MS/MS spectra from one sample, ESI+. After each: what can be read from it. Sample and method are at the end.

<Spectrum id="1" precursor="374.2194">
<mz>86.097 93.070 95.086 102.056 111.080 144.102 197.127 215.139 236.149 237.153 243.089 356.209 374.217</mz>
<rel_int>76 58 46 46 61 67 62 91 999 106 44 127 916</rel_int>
<ion>"C5H12N+" "C7H9+" "C7H11+" "C4H8NO2+" "C7H11O+" "C7H14NO2+" "" "" "C10H22NO5+" "" "" "" "C18H32NO7+ (precursor)"</ion>
</Spectrum>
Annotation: Tentative composition C18H32NO7+. A better scan would help confirm this. It comes off at 3.9 min.

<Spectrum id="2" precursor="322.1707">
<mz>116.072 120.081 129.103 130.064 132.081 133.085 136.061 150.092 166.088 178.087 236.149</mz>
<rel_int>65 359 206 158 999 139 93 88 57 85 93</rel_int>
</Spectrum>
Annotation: Fragments with one fitting formula: 120.081 C8H10N+. Often a marker: 120.081 (phenylalanine immonium); isomers are possible. It comes off at 3.9 min.

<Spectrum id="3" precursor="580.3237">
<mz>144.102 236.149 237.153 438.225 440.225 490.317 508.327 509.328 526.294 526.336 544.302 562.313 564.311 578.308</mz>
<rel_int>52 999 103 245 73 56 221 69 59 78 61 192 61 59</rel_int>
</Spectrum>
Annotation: Neutral losses: H2O to 562.313. Fragments with one fitting formula: 144.102 C7H14NO2+. It comes off at 4.7 min.

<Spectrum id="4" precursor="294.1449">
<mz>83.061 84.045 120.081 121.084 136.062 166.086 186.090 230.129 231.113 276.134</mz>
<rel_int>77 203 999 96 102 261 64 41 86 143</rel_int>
<ion>"C4H7N2+" "C4H6NO+" "C8H10N+" "" "C7H8N2O+•" "C9H12NO2+" "" "C13H16N3O+ (CH2O2 + H2O lost)" "C13H15N2O2+ (CH5NO2 lost)" "C14H18N3O3+ (H2O lost)"</ion>
</Spectrum>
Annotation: [M+H]+ of C14H19N3O4; probably Gln-Phe, NC(=O)CCC(N)C(=O)NC(Cc1ccccc1)C(=O)O or a near isomer. Likely class: Carboxylic acids and derivatives. It comes off at 3.2 min.
Candidates for C14H19N3O4 [M+H]+, with the chance of each: Gln-Phe, NC(=O)CCC(N)C(=O)NC(Cc1ccccc1)C(=O)O: 75%; not listed: 25%

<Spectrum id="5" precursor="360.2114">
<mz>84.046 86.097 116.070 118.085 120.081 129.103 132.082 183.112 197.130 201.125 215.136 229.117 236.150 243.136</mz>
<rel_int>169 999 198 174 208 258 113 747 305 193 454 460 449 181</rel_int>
<ion>"" "C5H12N+" "C5H10NO2+" "C5H12NO2+" "C8H10N+" "" "C9H10N+" "C9H15N2O2+" "" "" "" "C10H17N2O4+" "C10H22NO5+" "C14H17N3O+•"</ion>
</Spectrum>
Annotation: Ion C16H30N3O6+, likely [M+H]+ of C16H29N3O6; structure open. It comes off at 3.8 min.

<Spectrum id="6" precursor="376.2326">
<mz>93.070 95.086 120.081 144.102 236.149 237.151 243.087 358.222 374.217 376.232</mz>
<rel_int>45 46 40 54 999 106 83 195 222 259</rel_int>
<ion>"C7H9+" "C7H11+" "C8H10N+" "C7H14NO2+" "C10H22NO5+" "" "" "C18H32NO6+ (H2O lost)" "" "C18H34NO7+ (precursor)"</ion>
</Spectrum>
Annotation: Tentatively the lipid LDGTS 8:1;O (C18H33NO7, [M+H]+). It comes off at 3.9 min.

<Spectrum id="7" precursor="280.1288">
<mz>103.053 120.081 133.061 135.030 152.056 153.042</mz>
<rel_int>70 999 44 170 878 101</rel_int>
<ion>"" "C8H10N+" "C4H9N2O3+" "" "" "C7H7NO3+•"</ion>
</Spectrum>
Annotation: Tentatively Phe-Asn, NC(=O)CC(NC(=O)C(N)Cc1ccccc1)C(=O)O or a related isomer (C13H17N3O4, [M+H]+). It comes off at 1.3 min.
Candidates for C13H17N3O4 [M+H]+, with the chance of each: Phe-Asn, NC(=O)CC(NC(=O)C(N)Cc1ccccc1)C(=O)O: 69%; not listed: 31%

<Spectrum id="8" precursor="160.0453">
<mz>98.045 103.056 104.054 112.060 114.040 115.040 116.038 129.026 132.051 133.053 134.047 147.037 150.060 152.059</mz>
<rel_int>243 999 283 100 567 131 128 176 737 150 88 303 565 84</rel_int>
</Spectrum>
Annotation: Neutral losses: CO to 132.051, CH2O2 to 114.040. It comes off at 1.1 min.

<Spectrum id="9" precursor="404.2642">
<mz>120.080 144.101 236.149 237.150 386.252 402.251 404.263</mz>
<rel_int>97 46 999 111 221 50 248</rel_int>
<ion>"C8H10N+" "" "C10H22NO5+" "" "C20H36NO6+ (H2O lost)" "" "C20H38NO7+ (precursor)"</ion>
</Spectrum>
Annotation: Tentative composition C20H38NO7+. It comes off at 4.3 min.

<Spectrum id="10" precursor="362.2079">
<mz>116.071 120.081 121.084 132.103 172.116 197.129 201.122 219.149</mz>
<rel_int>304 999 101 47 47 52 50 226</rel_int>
<ion>"C5H10NO2+" "C8H10N+" "" "C6H14NO2+" "" "C10H17N2O2+" "" "C13H19N2O+"</ion>
</Spectrum>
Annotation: Tentatively Phe-Val-Pro, CC(C)C(NC(=O)C(N)Cc1ccccc1)C(=O)N1CCCC1C(=O)O or a related isomer (C19H27N3O4, [M+H]+). Likely class: Carboxylic acids and derivatives. It comes off at 3.8 min.
Candidates for C19H27N3O4 [M+H]+, with the chance of each: Phe-Val-Pro, CC(C)C(NC(=O)C(N)Cc1ccccc1)C(=O)N1CCCC1C(=O)O: 51%; Val-Phe-Pro, CC(C)C(N)C(=O)NC(Cc1ccccc1)C(=O)N1CCCC1C(=O)O: 3%; not listed: 46%

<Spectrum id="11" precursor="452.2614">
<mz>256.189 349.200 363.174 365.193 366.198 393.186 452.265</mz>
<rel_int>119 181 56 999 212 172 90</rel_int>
<ion>"C12H27NNaO3+" "C20H29O5+" "" "C18H30NaO6+ (C4H9NO lost)" "" "" "C22H39NNaO7+ (precursor)"</ion>
</Spectrum>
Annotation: Tentative composition C22H39NNaO7+. Another ion of the same compound would help confirm this. It comes off at 4.6 min.

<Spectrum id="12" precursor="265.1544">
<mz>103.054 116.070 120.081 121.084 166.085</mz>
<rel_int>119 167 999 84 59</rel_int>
<ion>"C8H7+" "C5H10NO2+" "C8H10N+" "" "C9H12NO2+ (C5H9NO lost)"</ion>
</Spectrum>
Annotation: [M+H]+ of C14H20N2O3; probably Phenylalanylvaline, CC(C)C(NC(=O)C(N)Cc1ccccc1)C(=O)O or a near isomer. Likely class: Carboxylic acids and derivatives. It comes off at 3.7 min.
Candidates for C14H20N2O3 [M+H]+, with the chance of each: Phenylalanylvaline, CC(C)C(NC(=O)C(N)Cc1ccccc1)C(=O)O: 76%; not listed: 24%

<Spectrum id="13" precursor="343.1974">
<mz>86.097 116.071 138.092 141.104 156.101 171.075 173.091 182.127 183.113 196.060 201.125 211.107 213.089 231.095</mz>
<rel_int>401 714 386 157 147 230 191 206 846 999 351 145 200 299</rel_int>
<ion>"C5H12N+" "C5H10NO2+" "C8H12NO+" "" "C8H14NO2+" "C7H11N2O3+" "" "" "C9H15N2O2+" "C9H10NO4+" "" "" "C12H11N3O+•" ""</ion>
</Spectrum>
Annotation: Tentatively Leu-Asn-Pro, CC(C)CC(N)C(=O)NC(CC(N)=O)C(=O)N1CCCC1C(=O)O or a related isomer (C15H26N4O5, [M+H]+). It comes off at 3.2 min.
Candidates for C15H26N4O5 [M+H]+, with the chance of each: Leu-Asn-Pro, CC(C)CC(N)C(=O)NC(CC(N)=O)C(=O)N1CCCC1C(=O)O: 15%; Ile-Asn-Pro, CCC(C)C(N)C(=O)NC(CC(N)=O)C(=O)N1CCCC1C(=O)O: 7%; not listed: 78%

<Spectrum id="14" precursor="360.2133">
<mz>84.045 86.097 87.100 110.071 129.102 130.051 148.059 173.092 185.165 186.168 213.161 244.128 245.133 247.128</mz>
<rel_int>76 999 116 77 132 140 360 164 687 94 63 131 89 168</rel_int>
<ion>"C4H6NO+" "C5H12N+" "" "C5H8N3+" "C6H13N2O+" "" "" "C7H13N2O3+" "C10H21N2O+" "" "" "" "" "C10H19N2O5+"</ion>
</Spectrum>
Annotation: Tentatively Ile-Val-Glu, CCC(C)C(N)C(=O)NC(C(=O)NC(CCC(=O)O)C(=O)O)C(C)C or a related isomer (C16H29N3O6, [M+H]+). Likely class: Polypeptides. It comes off at 3.2 min.
Candidates for C16H29N3O6 [M+H]+, with the chance of each: Leu-Val-Glu, CC(C)CC(N)C(=O)NC(C(=O)NC(CCC(=O)O)C(=O)O)C(C)C: 18%; Ile-Val-Glu, CCC(C)C(N)C(=O)NC(C(=O)NC(CCC(=O)O)C(=O)O)C(C)C: 9%; Val-Leu-Glu, CC(C)CC(NC(=O)C(N)C(C)C)C(=O)NC(CCC(=O)O)C(=O)O: 4%; not listed: 69%

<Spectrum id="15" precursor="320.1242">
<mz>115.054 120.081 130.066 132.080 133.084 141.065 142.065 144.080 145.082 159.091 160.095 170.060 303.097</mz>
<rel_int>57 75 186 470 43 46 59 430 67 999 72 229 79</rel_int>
<ion>"C9H7+" "C8H10N+" "" "C9H10N+" "" "C6H9N2O2+" "C10H8N+" "C10H10N+" "" "C10H11N2+" "" "C11H8NO+" "C15H15N2O5+ (NH3 lost)"</ion>
</Spectrum>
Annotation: Tentatively Tryptophyl-Aspartate, NC(Cc1c[nH]c2ccccc12)C(=O)NC(CC(=O)O)C(=O)O or a related isomer (C15H17N3O5, [M+H]+). Likely class: Carboxylic acids and derivatives. It comes off at 3.1 min.
Candidates for C15H17N3O5 [M+H]+, with the chance of each: Tryptophyl-Aspartate, NC(Cc1c[nH]c2ccccc12)C(=O)NC(CC(=O)O)C(=O)O: 68%; not listed: 32%

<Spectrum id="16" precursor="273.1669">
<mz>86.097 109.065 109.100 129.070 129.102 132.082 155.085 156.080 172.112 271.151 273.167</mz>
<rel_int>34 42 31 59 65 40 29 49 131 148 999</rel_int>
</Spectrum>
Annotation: Fragments with one fitting formula: 155.085 C12H11+, 129.070 C10H9+. It comes off at 4.3 min.

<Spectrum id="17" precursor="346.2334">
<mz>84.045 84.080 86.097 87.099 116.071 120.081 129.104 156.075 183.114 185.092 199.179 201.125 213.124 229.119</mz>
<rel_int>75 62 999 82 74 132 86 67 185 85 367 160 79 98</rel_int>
<ion>"C4H6NO+" "C5H10N+" "C5H12N+" "" "C5H10NO2+" "C8H10N+" "" "" "C9H15N2O2+" "C8H13N2O3+" "" "" "C10H17N2O3+" "C10H17N2O4+"</ion>
</Spectrum>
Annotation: Tentative composition C16H32N3O5+. It comes off at 3.5 min.
Candidates for C16H31N3O5 [M+H]+, with the chance of each: Leu-Thr-Leu, CC(C)CC(N)C(=O)NC(C(=O)NC(CC(C)C)C(=O)O)C(C)O: 15%; Ile-Ile-Thr, CCC(C)C(N)C(=O)NC(C(=O)NC(C(=O)O)C(C)O)C(C)CC: 8%; Leu-Leu-Thr, CC(C)CC(N)C(=O)NC(CC(C)C)C(=O)NC(C(=O)O)C(C)O: 6%; Leu-Ile-Thr, CCC(C)C(NC(=O)C(N)CC(C)C)C(=O)NC(C(=O)O)C(C)O: 5%; Ile-Thr-Ile, CCC(C)C(N)C(=O)NC(C(=O)NC(C(=O)O)C(C)CC)C(C)O: 5%; not listed: 61%

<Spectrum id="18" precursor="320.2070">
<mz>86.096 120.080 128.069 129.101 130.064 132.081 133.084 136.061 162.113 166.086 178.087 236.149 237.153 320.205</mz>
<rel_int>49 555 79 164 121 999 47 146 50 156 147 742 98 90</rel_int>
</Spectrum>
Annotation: Ranked ion formulas (unconfirmed): C15H30NO6+ (65% of fragment height). Assuming C15H30NO6+: main product ions: 236.149 C10H22NO5+, 166.086 C9H12NO2+, 162.113 C7H16NO3+, 136.061 C4H10NO4+, 132.081 C9H10N+, 130.064 C9H8N+, 120.080 C8H10N+, 86.096 C5H12N+. It comes off at 3.9 min.

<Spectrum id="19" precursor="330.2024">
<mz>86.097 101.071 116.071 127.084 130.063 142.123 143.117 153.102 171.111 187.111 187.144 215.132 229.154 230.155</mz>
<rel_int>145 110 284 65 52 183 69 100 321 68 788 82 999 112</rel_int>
<ion>"C5H12N+" "C4H9N2O+" "C5H10NO2+" "" "" "C8H16NO+" "C7H15N2O+" "C8H13N2O+" "" "C13H15O+" "C9H19N2O2+" "" "C11H21N2O3+" ""</ion>
</Spectrum>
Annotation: Tentatively Thr-Pro-Ile, CCC(C)C(NC(=O)C1CCCN1C(=O)C(N)C(C)O)C(=O)O or a related isomer (C15H27N3O5, [M+H]+). It comes off at 3.6 min.
Candidates for C15H27N3O5 [M+H]+, with the chance of each: Thr-Pro-Ile, CCC(C)C(NC(=O)C1CCCN1C(=O)C(N)C(C)O)C(=O)O: 42%; Thr-Pro-Leu, CC(C)CC(NC(=O)C1CCCN1C(=O)C(N)C(C)O)C(=O)O: 17%; not listed: 41%

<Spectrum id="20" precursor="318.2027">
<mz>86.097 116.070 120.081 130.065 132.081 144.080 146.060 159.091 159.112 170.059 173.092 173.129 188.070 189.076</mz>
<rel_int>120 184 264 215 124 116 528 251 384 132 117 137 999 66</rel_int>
<ion>"C5H12N+" "C5H10NO2+" "C8H10N+" "C9H8N+" "C9H10N+" "C10H10N+" "C9H8NO+" "C10H11N2+" "C7H15N2O2+" "C11H8NO+" "C7H13N2O3+" "C8H17N2O2+" "" ""</ion>
</Spectrum>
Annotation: Ion C14H28N3O5+, likely [M+H]+ of C14H27N3O5; structure open. A better scan would help confirm this. It comes off at 3.7 min.

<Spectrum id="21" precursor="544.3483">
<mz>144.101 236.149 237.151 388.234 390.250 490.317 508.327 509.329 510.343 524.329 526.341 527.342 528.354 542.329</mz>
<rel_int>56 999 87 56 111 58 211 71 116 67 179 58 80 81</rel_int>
<ion>"C7H14NO2+" "C10H22NO5+" "" "C19H34NO7+" "C19H36NO7+" "C28H44NO6+ (3 H2O lost)" "C28H46NO7+ (2 H2O lost)" "" "" "" "" "" "" ""</ion>
</Spectrum>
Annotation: Ion C28H50NO9+, likely [M+H]+ of C28H49NO9; structure open. It comes off at 4.7 min.

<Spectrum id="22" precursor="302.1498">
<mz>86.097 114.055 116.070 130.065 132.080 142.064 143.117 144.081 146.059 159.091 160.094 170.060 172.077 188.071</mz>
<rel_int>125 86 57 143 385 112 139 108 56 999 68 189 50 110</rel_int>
<ion>"C5H12N+" "C5H8NO2+" "C5H10NO2+" "C9H8N+" "C9H10N+" "C10H8N+" "C7H15N2O+" "C10H10N+" "C9H8NO+" "C10H11N2+" "" "C11H8NO+" "" "C11H10NO2+"</ion>
</Spectrum>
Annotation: [M+H]+ of C16H19N3O3; probably trp-pro, NC(Cc1c[nH]c2ccccc12)C(=O)N1CCCC1C(=O)O or a near isomer. Likely class: Carboxylic acids and derivatives. It comes off at 3.9 min.
Candidates for C16H19N3O3 [M+H]+, with the chance of each: trp-pro, NC(Cc1c[nH]c2ccccc12)C(=O)N1CCCC1C(=O)O: 83%; not listed: 17%

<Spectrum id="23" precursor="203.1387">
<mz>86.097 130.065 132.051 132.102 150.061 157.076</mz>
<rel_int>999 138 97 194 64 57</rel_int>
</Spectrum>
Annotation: Fragments with one fitting formula: 132.102 C6H14NO2+, 86.097 C5H12N+. Often a marker: 86.097 (leucine or isoleucine immonium); isomers are possible. Ranked ion formulas (unconfirmed): C9H19N2O3+ (34% of fragment height). It comes off at 1.2 min.

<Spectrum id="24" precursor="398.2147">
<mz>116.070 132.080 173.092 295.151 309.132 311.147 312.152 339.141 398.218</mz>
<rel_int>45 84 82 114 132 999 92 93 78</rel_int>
<ion>"C5H10NO2+" "C9H10N+" "" "C14H24NaO5+" "C14H22NaO6+ (C4H11NO lost)" "C14H24NaO6+ (C4H9NO lost)" "" "C15H24NaO7+ (C3H9N lost)" "C18H33NNaO7+ (precursor)"</ion>
</Spectrum>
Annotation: Tentatively the lipid LDGTS 8:1;O (C18H33NO7, [M+Na]+). Another ion of the same compound would help confirm this. It comes off at 3.9 min.

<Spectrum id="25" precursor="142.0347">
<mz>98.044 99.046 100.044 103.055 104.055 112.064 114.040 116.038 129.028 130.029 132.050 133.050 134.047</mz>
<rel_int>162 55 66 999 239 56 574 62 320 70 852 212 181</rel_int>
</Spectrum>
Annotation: Neutral losses: CO to 114.040, CO2 to 98.044. It comes off at 1.2 min.

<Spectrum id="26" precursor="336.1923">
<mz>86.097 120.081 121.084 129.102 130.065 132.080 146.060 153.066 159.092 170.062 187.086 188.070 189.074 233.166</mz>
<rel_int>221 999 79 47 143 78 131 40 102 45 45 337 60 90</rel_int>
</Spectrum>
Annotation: Fragments with one fitting formula: 159.092 C10H11N2+, 130.065 C9H8N+, 120.081 C8H10N+, 86.097 C5H12N+. Often a marker: 120.081 (phenylalanine immonium), 86.097 (leucine or isoleucine immonium); isomers are possible. It comes off at 3.7 min.

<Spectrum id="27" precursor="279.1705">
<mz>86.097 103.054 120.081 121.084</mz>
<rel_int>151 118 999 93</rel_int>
<ion>"C5H12N+" "C8H7+" "C8H10N+" ""</ion>
</Spectrum>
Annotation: Tentatively H-Phe-Leu-OH, CC(C)CC(NC(=O)C(N)Cc1ccccc1)C(=O)O or a related isomer (C15H22N2O3, [M+H]+). Likely class: Carboxylic acids and derivatives. It comes off at 3.9 min.

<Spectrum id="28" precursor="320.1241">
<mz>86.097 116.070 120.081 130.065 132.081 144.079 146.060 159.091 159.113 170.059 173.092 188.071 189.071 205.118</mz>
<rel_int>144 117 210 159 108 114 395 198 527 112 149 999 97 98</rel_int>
<ion>"C5H12N+" "C5H10NO2+" "C8H10N+" "C9H8N+" "C9H10N+" "" "C9H8NO+" "C10H11N2+" "" "C11H8NO+" "C7H13N2O3+" "C11H10NO2+" "" ""</ion>
</Spectrum>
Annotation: Tentatively aspartyltryptophan, NC(CC(=O)O)C(=O)NC(Cc1c[nH]c2ccccc12)C(=O)O or a related isomer (C15H17N3O5, [M+H]+). Likely class: Carboxylic acids and derivatives. It comes off at 3.7 min.
Candidates for C15H17N3O5 [M+H]+, with the chance of each: aspartyltryptophan, NC(CC(=O)O)C(=O)NC(Cc1c[nH]c2ccccc12)C(=O)O: 57%; NC(CC(=O)NC(Cc1c[nH]c2ccccc12)C(=O)O)C(=O)O: 4%; not listed: 39%

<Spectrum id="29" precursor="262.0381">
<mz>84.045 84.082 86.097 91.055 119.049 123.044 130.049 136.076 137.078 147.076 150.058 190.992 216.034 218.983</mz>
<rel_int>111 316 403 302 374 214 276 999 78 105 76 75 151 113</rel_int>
<ion>"C4H6NO+" "" "" "C7H7+" "C8H7O+" "C7H7O2+" "C5H8NO3+" "C8H10NO+" "" "" "" "" "" "C6H5NO6S+•"</ion>
</Spectrum>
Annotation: Ion C9H12NO6S+, likely [M+H]+ of C9H11NO6S; structure open. Likely class: Carboxylic acids and derivatives. It comes off at 1.2 min.
Candidates for C9H11NO6S [M+H]+, with the chance of each: tyrosine O-sulfate, NC(Cc1ccc(OS(=O)(=O)O)cc1)C(=O)O: 39%; N-sulfotyrosine, O=C(O)C(Cc1ccc(O)cc1)NS(=O)(=O)O: 13%; not listed: 48%

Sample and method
The study covers: Ulva, Gracilaria, Asparagopsis, Halymenia
MS platform: maXis
Preparation in this study: 50% methanol/water extracts of dried seaweed; LC-MS/MS on a Bruker maXis qTOF.
Extract: 50% methanol/water
Material: seaweed thallus
Dataset: Macroalgae samples from Kona, HI
MassIVE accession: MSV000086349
